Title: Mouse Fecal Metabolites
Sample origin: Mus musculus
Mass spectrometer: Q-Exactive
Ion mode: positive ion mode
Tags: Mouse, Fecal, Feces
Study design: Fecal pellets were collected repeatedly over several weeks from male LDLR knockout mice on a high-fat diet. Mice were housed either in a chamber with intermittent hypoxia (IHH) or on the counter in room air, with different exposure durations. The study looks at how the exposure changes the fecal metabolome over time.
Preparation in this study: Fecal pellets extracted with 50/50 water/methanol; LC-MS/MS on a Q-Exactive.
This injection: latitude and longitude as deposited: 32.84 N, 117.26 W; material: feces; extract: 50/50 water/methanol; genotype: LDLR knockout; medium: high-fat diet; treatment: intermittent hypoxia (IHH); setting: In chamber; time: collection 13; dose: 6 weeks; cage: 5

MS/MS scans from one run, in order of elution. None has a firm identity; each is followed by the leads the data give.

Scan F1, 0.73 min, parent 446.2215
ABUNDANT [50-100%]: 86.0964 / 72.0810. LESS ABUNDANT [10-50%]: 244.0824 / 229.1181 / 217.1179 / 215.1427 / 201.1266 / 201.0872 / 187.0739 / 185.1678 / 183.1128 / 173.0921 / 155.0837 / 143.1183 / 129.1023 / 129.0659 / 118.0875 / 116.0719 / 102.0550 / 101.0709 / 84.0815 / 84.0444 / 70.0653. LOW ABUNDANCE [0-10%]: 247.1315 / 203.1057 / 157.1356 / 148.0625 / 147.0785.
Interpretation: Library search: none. No confident formula. By mass alone: 118.0875 C5H12NO2+, 116.0719 C5H10NO2+, 102.0550 C4H8NO2+, 101.0709 C4H9N2O+, 86.0964 C5H12N+, 84.0815 C5H10N+, 84.0444 C4H6NO+, 72.0810 C4H10N+, 70.0653 C4H8N+.

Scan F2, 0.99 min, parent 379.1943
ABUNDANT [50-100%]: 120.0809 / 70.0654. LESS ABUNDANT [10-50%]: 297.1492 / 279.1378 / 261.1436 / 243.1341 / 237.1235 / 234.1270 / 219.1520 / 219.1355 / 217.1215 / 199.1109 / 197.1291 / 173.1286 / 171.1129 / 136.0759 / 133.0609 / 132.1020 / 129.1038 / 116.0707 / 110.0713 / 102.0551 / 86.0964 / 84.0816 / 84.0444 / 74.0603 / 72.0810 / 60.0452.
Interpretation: [M+H]+ of C18H26N4O5; a weak lead is Val-Phe-Asn, CC(C)C(N)C(=O)NC(Cc1ccccc1)C(=O)NC(CC(N)=O)C(=O)O or something close to it.
Possible structures for C18H26N4O5 [M+H]+ (probability): Val-Phe-Asn, CC(C)C(N)C(=O)NC(Cc1ccccc1)C(=O)NC(CC(N)=O)C(=O)O: 0.41; Phe-Val-Asn, CC(C)C(NC(=O)C(N)Cc1ccccc1)C(=O)NC(CC(N)=O)C(=O)O: 0.11; something else: 0.48
Fragment ions: 60.0452 C2H6NO+; 70.0654 C4H8N+; 72.0810 C4H10N+; 74.0603 C3H8NO+; 84.0444 C4H6NO+; 84.0816 C5H10N+; 86.0964 C5H12N+; 102.0551 C4H8NO2+; 110.0713 C5H8N3+; 116.0707 C5H10NO2+; 120.0809 C8H10N+; 132.1020 C6H14NO2+; 133.0609 C4H9N2O3+; 136.0759 C8H10NO+; 171.1129 C8H15N2O2+; 173.1286 C8H17N2O2+; 197.1291 C10H17N2O2+; 199.1109 C14H15O+; 217.1215 C14H17O2+; 219.1355 C9H19N2O4+; 234.1270 C17H16N+; 237.1235 C12H17N2O3+; 243.1341 C11H19N2O4+; 261.1436 C11H21N2O5+

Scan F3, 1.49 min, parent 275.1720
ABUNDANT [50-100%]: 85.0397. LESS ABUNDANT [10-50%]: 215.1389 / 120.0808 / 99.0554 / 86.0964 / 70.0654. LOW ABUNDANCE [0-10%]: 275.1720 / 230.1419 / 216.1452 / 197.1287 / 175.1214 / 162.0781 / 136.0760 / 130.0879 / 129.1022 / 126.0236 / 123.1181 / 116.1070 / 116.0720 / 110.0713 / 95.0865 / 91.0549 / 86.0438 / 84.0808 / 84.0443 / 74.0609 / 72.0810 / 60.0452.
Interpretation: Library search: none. Formula candidates: C11H23N4O4+ (91% of fragment height). By mass alone: 120.0808 C8H10N+, 99.0554 C4H7N2O+, 86.0964 C5H12N+, 85.0397 C3H5N2O+, 84.0808 C5H10N+, 84.0443 C4H6NO+, 72.0810 C4H10N+, 70.0654 C4H8N+.

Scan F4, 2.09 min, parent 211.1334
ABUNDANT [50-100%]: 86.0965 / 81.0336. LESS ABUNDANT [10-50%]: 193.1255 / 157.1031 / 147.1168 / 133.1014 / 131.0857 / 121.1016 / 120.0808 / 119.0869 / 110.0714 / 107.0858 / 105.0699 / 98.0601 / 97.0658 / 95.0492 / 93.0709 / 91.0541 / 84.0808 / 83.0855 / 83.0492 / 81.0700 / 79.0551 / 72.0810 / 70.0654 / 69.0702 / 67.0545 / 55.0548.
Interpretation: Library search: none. No confident formula. Mass differences fit 3 H2O to 157.1031, CH2O2 + H2O to 147.1168. By mass alone: 147.1168 C11H15+, 133.1014 C10H13+, 121.1016 C9H13+, 119.0869 C9H11+, 107.0858 C8H11+, 105.0699 C8H9+, 97.0658 C6H9O+, 93.0709 C7H9+, 91.0541 C7H7+, 86.0965 C5H12N+, 83.0855 C6H11+, 81.0700 C6H9+, 79.0551 C6H7+, 72.0810 C4H10N+, 69.0702 C5H9+, 67.0545 C5H7+, 55.0548 C4H7+.

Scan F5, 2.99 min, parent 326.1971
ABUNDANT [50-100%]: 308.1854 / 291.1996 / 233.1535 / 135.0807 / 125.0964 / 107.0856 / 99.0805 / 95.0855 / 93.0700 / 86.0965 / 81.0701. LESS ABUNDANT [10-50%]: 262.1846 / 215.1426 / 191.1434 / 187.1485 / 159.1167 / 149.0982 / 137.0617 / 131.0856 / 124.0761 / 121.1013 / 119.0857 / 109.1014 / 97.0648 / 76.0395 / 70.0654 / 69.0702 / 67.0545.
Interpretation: The ion is C17H28NO5+. This scan alone may not settle the call.
Fragment ions: 67.0545 C5H7+; 69.0702 C5H9+; 70.0654 C4H8N+; 76.0395 C2H6NO2+; 81.0701 C6H9+; 86.0965 C5H12N+; 93.0700 C7H9+; 95.0855 C7H11+; 97.0648 C6H9O+; 99.0805 C6H11O+; 107.0856 C8H11+; 109.1014 C8H13+; 119.0857 C9H11+; 121.1013 C9H13+; 124.0761 C7H10NO+; 125.0964 C8H13O+; 131.0856 C10H11+; 135.0807 C9H11O+; 159.1167 C12H15+; 187.1485 C14H19+; 191.1434 C13H19O+; 215.1426 C15H19O+; 233.1535 C15H21O2+; 308.1854 C17H26NO4+

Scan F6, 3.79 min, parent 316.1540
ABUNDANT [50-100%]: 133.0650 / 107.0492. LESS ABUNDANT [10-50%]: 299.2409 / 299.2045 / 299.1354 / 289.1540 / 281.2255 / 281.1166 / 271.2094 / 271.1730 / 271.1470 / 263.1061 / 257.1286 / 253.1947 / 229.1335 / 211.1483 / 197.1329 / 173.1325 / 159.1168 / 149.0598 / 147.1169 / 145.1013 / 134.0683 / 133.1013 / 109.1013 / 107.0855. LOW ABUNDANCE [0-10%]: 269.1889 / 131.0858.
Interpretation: [M+NH4]+ of C18H18O4; a weak lead is Enterolactone, O=C1OCC(Cc2cccc(O)c2)C1Cc1cccc(O)c1 or something close to it. Another ion of the same compound would help confirm this.
Fragment ions: 107.0492 C7H7O+; 107.0855 C8H11+; 109.1013 C8H13+; 131.0858 C10H11+; 133.0650 C9H9O+; 133.1013 C10H13+; 145.1013 C11H13+; 147.1169 C11H15+; 149.0598 C9H9O2+; 159.1168 C12H15+; 173.1325 C13H17+; 197.1329 C15H17+; 211.1483 C16H19+; 263.1061 C18H15O2+; 281.1166 C18H17O3+

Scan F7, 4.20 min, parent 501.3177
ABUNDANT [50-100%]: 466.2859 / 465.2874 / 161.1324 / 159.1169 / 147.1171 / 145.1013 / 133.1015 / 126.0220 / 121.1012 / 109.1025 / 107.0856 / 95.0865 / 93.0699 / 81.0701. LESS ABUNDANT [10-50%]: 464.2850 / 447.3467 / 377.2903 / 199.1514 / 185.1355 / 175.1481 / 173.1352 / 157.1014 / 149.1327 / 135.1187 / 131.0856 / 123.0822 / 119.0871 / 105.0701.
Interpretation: The ion is C30H45O6+. This scan alone may not settle the call.
Fragment ions: 81.0701 C6H9+; 93.0699 C7H9+; 95.0865 C7H11+; 105.0701 C8H9+; 107.0856 C8H11+; 109.1025 C8H13+; 121.1012 C9H13+; 131.0856 C10H11+; 133.1015 C10H13+; 145.1013 C11H13+; 147.1171 C11H15+; 149.1327 C11H17+; 157.1014 C12H13+; 159.1169 C12H15+; 161.1324 C12H17+; 175.1481 C13H19+

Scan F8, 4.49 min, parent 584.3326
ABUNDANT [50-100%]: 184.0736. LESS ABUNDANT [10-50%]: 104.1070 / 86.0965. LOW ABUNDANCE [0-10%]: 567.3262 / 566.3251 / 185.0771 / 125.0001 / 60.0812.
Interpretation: Tentatively the lipid LPC 22:6;O (C30H50NO8P, [M+H]+).
Fragment ions: 86.0965 C5H12N+; 104.1070 C5H14NO+; 125.0001 C2H6O4P+; 184.0736 C5H15NO4P+; 566.3251 C30H49NO7P+

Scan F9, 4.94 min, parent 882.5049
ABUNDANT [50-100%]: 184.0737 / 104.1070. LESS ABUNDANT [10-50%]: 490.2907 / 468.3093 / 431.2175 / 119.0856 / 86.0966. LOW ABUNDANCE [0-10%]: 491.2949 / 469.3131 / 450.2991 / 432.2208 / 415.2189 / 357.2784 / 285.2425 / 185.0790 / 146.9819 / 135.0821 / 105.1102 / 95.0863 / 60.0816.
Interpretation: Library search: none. No confident formula. By mass alone: 119.0856 C9H11+, 104.1070 C5H14NO+, 86.0966 C5H12N+.

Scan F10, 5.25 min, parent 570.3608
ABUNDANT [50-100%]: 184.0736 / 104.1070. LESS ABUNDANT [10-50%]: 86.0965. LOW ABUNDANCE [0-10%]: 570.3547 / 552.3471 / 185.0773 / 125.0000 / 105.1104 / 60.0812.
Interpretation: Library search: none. Formula candidates: C28H53NNaO9+ (92% of fragment height). By mass alone: 104.1070 C5H14NO+, 86.0965 C5H12N+.

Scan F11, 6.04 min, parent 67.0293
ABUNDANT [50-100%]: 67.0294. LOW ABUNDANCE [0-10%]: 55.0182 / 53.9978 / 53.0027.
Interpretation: Best ion formula, uncertain: C3H3N2+. Possibly formed in the source.
